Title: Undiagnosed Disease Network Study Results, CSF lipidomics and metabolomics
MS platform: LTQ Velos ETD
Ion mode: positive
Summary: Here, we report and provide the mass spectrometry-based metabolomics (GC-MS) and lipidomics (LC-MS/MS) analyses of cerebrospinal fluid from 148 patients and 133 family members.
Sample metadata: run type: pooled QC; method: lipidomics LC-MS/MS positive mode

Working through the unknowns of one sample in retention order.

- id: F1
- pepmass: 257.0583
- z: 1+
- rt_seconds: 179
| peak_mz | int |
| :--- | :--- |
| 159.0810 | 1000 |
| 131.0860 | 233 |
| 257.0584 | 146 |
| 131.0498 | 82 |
Precursor loses H3PO4 to 159.0810. Low-mass fragments fit 131.0860 C10H11+. Candidate ion formulas, none certain: C11H14O5P+, score 0.25; C12H14ClO4+, score 0.13. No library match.

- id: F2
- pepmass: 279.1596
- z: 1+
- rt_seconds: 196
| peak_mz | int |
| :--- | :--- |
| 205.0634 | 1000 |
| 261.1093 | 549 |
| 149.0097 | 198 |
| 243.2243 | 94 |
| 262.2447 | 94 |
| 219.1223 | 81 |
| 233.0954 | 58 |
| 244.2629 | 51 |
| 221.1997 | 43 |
Ion formula C16H23O4+; adduct and structure open. A better scan would help confirm this. Some main peaks are unassigned, so the spectrum may be mixed.

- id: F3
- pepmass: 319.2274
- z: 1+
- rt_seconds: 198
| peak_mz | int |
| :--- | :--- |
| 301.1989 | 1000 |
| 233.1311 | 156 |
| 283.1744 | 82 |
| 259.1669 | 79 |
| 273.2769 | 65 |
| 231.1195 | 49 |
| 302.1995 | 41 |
Ion formula C20H31O3+; adduct and structure open. A better scan would help confirm this. Some main peaks are unassigned, so the spectrum may be mixed.

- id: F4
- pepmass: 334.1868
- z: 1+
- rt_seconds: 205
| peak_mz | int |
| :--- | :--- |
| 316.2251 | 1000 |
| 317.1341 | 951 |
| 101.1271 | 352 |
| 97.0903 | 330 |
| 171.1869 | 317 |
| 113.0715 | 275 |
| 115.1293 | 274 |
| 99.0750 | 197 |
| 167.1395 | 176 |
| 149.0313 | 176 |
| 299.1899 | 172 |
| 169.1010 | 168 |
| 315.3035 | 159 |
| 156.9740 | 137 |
Ion formula C15H28NO7+; adduct and structure open. A better scan would help confirm this.

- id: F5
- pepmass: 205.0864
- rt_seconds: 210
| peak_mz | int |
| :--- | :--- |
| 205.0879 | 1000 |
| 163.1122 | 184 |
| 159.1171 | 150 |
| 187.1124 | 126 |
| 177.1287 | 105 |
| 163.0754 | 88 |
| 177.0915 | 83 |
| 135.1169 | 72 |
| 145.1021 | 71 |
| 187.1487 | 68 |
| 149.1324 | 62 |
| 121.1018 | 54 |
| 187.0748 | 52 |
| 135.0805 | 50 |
Ion formula probably C12H13O3+. A better scan would help confirm this.

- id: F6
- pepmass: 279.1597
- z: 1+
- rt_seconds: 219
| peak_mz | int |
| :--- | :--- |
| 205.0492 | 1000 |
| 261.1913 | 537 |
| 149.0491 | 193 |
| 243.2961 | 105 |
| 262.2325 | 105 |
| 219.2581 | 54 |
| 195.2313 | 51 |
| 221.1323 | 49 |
Ion formula C16H23O4+; adduct and structure open. A better scan would help confirm this. Some main peaks are unassigned, so the spectrum may be mixed.

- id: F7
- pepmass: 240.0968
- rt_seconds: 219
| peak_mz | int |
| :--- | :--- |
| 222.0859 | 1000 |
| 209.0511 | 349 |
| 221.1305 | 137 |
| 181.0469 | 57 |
Ion formula probably C13H17ClNO+. The selected precursor is its M+2 isotope peak.

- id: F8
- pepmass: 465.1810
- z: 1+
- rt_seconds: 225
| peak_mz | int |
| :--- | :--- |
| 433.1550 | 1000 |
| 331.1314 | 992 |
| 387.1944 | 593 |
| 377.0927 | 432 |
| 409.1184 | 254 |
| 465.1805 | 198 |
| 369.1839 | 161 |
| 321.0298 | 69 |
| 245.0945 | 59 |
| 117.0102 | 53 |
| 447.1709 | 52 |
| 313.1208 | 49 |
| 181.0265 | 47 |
Precursor loses CH4O to 433.1550, C4H8 to 409.1184. Candidate ion formulas, none certain: C20H35O8P2+, score 0.81. Top candidate: [M+H]+ of C20H34O8P2. Under C20H35O8P2+: assigned ions: 447.1709 C20H33O7P2+, 433.1550 C19H31O7P2+, 409.1184 C16H27O8P2+, 377.0927 C15H23O7P2+, 369.1839 C19H30O5P+, 321.0298 C11H15O7P2+, 313.1208 C15H22O5P+, 245.0945 C11H18O4P+, 181.0265 C5H10O5P+. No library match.
